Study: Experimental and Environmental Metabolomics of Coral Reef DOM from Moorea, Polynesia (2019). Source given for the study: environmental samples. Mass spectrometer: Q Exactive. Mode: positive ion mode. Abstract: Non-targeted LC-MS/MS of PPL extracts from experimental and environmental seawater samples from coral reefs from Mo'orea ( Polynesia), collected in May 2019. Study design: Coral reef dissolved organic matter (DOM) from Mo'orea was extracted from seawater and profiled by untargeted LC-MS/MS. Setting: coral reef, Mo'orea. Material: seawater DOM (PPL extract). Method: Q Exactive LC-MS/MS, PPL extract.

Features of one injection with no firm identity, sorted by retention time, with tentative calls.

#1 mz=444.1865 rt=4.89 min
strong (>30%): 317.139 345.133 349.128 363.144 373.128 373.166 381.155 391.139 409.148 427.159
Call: Ion C20H30NO10+, likely [M+NH4]+ of C20H26O10; structure open.
Fragment ions: 317.139 C18H21O5+ | 345.133 C19H21O6+ | 349.128 C18H21O7+ | 363.144 C19H23O7+ | 373.128 C20H21O7+ | 381.155 C19H25O8+ | 391.139 C20H23O8+

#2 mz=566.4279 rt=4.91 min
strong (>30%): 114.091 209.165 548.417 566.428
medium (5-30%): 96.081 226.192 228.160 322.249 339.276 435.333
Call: [M+H]+ of C30H55N5O5; best candidate, uncertain: O=C1CCCCCNC(=O)CCCCCNC(=O)CCCCCNC(=O)CCCCCNC(=O)CCCCCN1.
Fragment ions: 96.081 C6H10N+ | 114.091 C6H12NO+ | 209.165 C12H21N2O+ | 226.192 C12H24N3O+ | 228.160 C12H22NO3+ | 322.249 C18H32N3O2+ | 339.276 C18H35N4O2+ | 435.333 C24H43N4O3+ | 548.417 C30H54N5O4+ | 566.428 C30H56N5O5+ precursor
Candidates for C30H55N5O5 [M+H]+, with the chance of each: O=C1CCCCCNC(=O)CCCCCNC(=O)CCCCCNC(=O)CCCCCNC(=O)CCCCCN1 58% | something else 42%

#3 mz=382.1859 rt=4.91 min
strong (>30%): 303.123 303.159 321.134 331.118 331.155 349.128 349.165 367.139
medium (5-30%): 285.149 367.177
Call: Ion formula probably C19H28NO7+.
Fragment ions: 285.149 C18H21O3+ | 303.123 C17H19O5+ | 303.159 C18H23O4+ | 321.134 C17H21O6+

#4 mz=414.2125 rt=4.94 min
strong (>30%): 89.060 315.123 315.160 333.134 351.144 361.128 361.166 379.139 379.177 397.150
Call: Ion C20H32NO8+, likely [M+NH4]+ of C20H28O8; structure open.
Fragment ions: 89.060 C4H9O2+ | 315.123 C18H19O5+ | 315.160 C19H23O4+ | 333.134 C18H21O6+ | 351.144 C18H23O7+ | 361.166 C20H25O6+

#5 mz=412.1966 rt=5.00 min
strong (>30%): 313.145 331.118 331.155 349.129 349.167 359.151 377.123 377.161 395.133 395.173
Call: Ion C20H30NO8+, likely [M+NH4]+ of C20H26O8; structure open.

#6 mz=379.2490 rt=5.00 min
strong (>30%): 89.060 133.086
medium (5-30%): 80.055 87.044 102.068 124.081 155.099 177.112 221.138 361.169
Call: Ion formula probably C22H35O5+.
Fragment ions: 87.044 C4H7O2+

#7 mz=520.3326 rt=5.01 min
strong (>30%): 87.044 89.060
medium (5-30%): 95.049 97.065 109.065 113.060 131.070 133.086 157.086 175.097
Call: [M+NH4]+ of C22H46O12; best candidate, uncertain: undecaethylene glycol, OCCOCCOCCOCCOCCOCCOCCOCCOCCOCCOCCO. Likely class: Organooxygen compounds.
Fragment ions: 87.044 C4H7O2+ | 89.060 C4H9O2+ | 95.049 C6H7O+ | 97.065 C6H9O+ | 109.065 C7H9O+ | 113.060 C6H9O2+ | 131.070 C6H11O3+ | 133.086 C6H13O3+ | 157.086 C8H13O3+ | 175.097 C8H15O4+
Candidates for C22H46O12 [M+NH4]+, with the chance of each: undecaethylene glycol, OCCOCCOCCOCCOCCOCCOCCOCCOCCOCCOCCO 66% | something else 34%

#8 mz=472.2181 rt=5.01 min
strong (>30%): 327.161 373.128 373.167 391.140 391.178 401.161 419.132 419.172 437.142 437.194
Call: Composition C22H34NO10+; not identified further. A better scan would help confirm this.

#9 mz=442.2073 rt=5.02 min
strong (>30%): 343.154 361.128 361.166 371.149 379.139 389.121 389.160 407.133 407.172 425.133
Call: Ion C21H32NO9+, likely [M+NH4]+ of C21H28O9; structure open.
Fragment ions: 343.154 C20H23O5+ | 361.128 C19H21O7+ | 361.166 C20H25O6+ | 371.149 C21H23O6+ | 379.139 C19H23O8+ | 389.160 C21H25O7+ | 407.172 C21H27O8+

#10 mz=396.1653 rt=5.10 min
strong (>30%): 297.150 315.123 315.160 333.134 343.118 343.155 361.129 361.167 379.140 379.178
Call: Ion C19H26NO8+, likely [M+NH4]+ of C19H22O8; structure open.
Fragment ions: 315.123 C18H19O5+ | 333.134 C18H21O6+ | 343.118 C19H19O6+ | 361.129 C19H21O7+ | 379.140 C19H23O8+

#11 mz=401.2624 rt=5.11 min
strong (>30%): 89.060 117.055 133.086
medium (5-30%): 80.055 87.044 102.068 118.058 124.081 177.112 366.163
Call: Fragments with one fitting formula: 133.086 C6H13O3+, 117.055 C5H9O3+, 89.060 C4H9O2+, 87.044 C4H7O2+. Commonly read as 133.086 (polyethylene glycol unit), 89.060 (polyethylene glycol unit), though other structures fit.

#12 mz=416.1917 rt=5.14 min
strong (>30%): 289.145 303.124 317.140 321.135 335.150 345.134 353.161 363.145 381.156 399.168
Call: Ion C19H30NO9+, likely [M+NH4]+ of C19H26O9; structure open.

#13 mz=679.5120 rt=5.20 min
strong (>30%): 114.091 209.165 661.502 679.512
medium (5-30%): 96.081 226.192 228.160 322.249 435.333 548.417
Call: Ion formula probably C36H67N6O6+. A better scan would help confirm this.
Fragment ions: 96.081 C6H10N+ | 114.091 C6H12NO+ | 209.165 C12H21N2O+ | 226.192 C12H24N3O+ | 228.160 C12H22NO3+ | 322.249 C18H32N3O2+ | 435.333 C24H43N4O3+ | 548.417 C30H54N5O4+ | 661.502 C36H65N6O5+ | 679.512 C36H67N6O6+ precursor

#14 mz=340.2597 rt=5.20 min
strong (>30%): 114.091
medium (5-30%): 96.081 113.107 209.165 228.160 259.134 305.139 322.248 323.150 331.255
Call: Ion C18H34N3O3+, likely [M+H]+ of C18H33N3O3; structure open.
Fragment ions: 96.081 C6H10N+ | 113.107 C6H13N2+ | 114.091 C6H12NO+ | 209.165 C12H21N2O+ | 228.160 C12H22NO3+ | 322.248 C18H32N3O2+
Candidates for C18H33N3O3 [M+H]+, with the chance of each: O=C1CCCCCNC(=O)CCCCCNC(=O)CCCCCN1 25% | something else 75%

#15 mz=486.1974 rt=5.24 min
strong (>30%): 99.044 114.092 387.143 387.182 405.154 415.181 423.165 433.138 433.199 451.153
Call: Composition C22H32NO11+; not identified further.
Fragment ions: 99.044 C5H7O2+ | 387.143 C21H23O7+ | 405.154 C21H25O8+ | 423.165 C21H27O9+

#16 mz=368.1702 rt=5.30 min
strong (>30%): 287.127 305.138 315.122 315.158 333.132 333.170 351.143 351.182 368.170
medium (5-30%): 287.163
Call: Composition C18H26NO7+; not identified further.

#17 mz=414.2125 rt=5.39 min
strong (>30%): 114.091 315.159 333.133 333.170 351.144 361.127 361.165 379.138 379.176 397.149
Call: Composition C20H32NO8+; not identified further.
Fragment ions: 315.159 C19H23O4+ | 333.133 C18H21O6+ | 333.170 C19H25O5+ | 351.144 C18H23O7+ | 361.165 C20H25O6+ | 379.176 C20H27O7+

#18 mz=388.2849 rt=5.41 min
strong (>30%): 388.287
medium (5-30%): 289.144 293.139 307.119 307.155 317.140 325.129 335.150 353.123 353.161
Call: Unknown.

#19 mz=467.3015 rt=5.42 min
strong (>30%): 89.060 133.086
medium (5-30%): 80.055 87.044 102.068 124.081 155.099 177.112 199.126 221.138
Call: Fragments with one fitting formula: 133.086 C6H13O3+, 89.060 C4H9O2+, 87.044 C4H7O2+. Commonly read as 133.086 (polyethylene glycol unit), 89.060 (polyethylene glycol unit), though other structures fit. Ranked ion formulas (unconfirmed): C26H43O7+ (score 0.09, explains 71%).

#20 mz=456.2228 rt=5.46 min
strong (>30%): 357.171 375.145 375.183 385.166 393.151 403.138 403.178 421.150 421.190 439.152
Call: Ion C22H34NO9+, likely [M+NH4]+ of C22H30O9; structure open.

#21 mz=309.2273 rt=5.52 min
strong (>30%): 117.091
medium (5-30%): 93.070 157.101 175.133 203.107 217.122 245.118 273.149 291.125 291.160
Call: Ion formula probably C15H33O6+.
Fragment ions: 93.070 C7H9+ | 117.091 C6H13O2+ | 157.101 C12H13+ | 175.133 C9H19O3+
Candidates for C15H32O6 [M+H]+, with the chance of each: PPG (5), CC(O)COC(C)COC(C)COC(C)COC(C)CO 20% | CC(O)COC(C)COCC(C)OCC(C)OCC(C)O 4% | CC(O)COCC(C)OC(C)COCC(C)OC(C)CO 4% | something else 72%

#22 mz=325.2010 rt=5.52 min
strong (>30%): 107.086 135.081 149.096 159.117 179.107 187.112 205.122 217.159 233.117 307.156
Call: Ion C18H29O5+, likely [M+H]+ of C18H28O5; structure open.
Fragment ions: 107.086 C8H11+ | 135.081 C9H11O+ | 149.096 C10H13O+ | 159.117 C12H15+ | 179.107 C11H15O2+ | 205.122 C13H17O2+ | 217.159 C15H21O+

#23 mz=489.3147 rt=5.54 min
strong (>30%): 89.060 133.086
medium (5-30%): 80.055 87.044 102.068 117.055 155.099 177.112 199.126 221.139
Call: Fragments with one fitting formula: 133.086 C6H13O3+, 117.055 C5H9O3+, 89.060 C4H9O2+, 87.044 C4H7O2+. Commonly read as 133.086 (polyethylene glycol unit), 89.060 (polyethylene glycol unit), though other structures fit.

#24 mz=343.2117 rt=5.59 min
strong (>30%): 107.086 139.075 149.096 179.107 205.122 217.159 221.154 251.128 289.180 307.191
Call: Ion C18H31O6+, likely [M+H]+ of C18H30O6; structure open.
Fragment ions: 107.086 C8H11+ | 139.075 C8H11O2+ | 149.096 C10H13O+ | 179.107 C11H15O2+ | 217.159 C15H21O+ | 221.154 C14H21O2+ | 289.180 C18H25O3+ | 307.191 C18H27O4+

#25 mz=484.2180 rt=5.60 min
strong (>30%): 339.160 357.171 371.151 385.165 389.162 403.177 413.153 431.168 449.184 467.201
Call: Ion C23H34NO10+, likely [M+NH4]+ of C23H30O10; structure open.

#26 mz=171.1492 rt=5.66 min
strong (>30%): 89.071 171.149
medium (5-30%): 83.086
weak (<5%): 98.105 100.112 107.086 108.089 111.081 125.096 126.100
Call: Ion C9H19N2O+, likely [M+H]+ of C9H18N2O; structure open.
Fragment ions: 83.086 C6H11+ | 89.071 C3H9N2O+ | 100.112 C6H14N+ | 111.081 C7H11O+ | 171.149 C9H19N2O+ precursor
Candidates for C9H18N2O [M+H]+, with the chance of each: 3-Cyclohexyl-1,1-dimethylurea, CN(C)C(=O)NC1CCCCC1 24% | 1-Cyclohexyl-3-ethylurea, CCNC(=O)NC1CCCCC1 5% | something else 71%

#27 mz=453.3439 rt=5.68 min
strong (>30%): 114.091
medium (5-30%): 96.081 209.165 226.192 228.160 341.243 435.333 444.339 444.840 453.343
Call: [M+H]+ of C24H44N4O4; best candidate, uncertain: O=C1CCCCCNC(=O)CCCCCNC(=O)CCCCCNC(=O)CCCCCN1.
Fragment ions: 96.081 C6H10N+ | 114.091 C6H12NO+ | 209.165 C12H21N2O+ | 226.192 C12H24N3O+ | 228.160 C12H22NO3+ | 341.243 C18H33N2O4+ | 435.333 C24H43N4O3+ | 453.343 C24H45N4O4+ precursor
Candidates for C24H44N4O4 [M+H]+, with the chance of each: O=C1CCCCCNC(=O)CCCCCNC(=O)CCCCCNC(=O)CCCCCN1 52% | something else 48%

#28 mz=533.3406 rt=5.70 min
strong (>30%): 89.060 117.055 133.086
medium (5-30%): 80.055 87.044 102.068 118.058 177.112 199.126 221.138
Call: Fragments with one fitting formula: 133.086 C6H13O3+, 117.055 C5H9O3+, 89.060 C4H9O2+, 87.044 C4H7O2+. Commonly read as 133.086 (polyethylene glycol unit), 89.060 (polyethylene glycol unit), though other structures fit.

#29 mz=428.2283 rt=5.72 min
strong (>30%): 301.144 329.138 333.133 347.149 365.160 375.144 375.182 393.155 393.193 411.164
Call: Ion C21H34NO8+, likely [M+NH4]+ of C21H30O8; structure open.
Fragment ions: 301.144 C18H21O4+ | 329.138 C19H21O5+ | 333.133 C18H21O6+ | 347.149 C19H23O6+ | 365.160 C19H25O7+ | 375.182 C21H27O6+

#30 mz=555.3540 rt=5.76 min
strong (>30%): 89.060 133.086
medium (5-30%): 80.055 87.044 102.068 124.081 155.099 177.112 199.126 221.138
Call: Fragments with one fitting formula: 133.086 C6H13O3+, 89.060 C4H9O2+, 87.044 C4H7O2+. Commonly read as 133.086 (polyethylene glycol unit), 89.060 (polyethylene glycol unit), though other structures fit. Ranked ion formulas (unconfirmed): C30H51O9+ (score 0.11, explains 76%).
